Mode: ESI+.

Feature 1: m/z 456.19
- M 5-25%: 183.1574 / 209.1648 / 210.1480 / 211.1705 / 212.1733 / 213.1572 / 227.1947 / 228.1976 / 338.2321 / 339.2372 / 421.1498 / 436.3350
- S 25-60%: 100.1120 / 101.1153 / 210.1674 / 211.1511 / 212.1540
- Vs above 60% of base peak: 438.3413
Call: Fragments with one fitting formula: 100.1120 C6H14N+. RT 4.6 min.

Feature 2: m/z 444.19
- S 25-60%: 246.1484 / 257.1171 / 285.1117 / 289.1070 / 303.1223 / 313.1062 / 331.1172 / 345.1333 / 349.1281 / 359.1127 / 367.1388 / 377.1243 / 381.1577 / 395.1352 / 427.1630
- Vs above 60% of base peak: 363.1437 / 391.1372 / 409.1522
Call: No confident match or formula. RT 4.6 min.

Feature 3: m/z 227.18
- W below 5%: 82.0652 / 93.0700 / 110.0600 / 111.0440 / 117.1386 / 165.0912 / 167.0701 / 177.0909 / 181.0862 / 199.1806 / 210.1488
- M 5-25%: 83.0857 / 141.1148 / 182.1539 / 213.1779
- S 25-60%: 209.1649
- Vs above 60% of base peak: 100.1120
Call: Fragments with one fitting formula: 83.0857 C6H11+. RT 4.6 min.

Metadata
Source given for the study: environmental samples
Mass spectrometer: Q Exactive
Sample: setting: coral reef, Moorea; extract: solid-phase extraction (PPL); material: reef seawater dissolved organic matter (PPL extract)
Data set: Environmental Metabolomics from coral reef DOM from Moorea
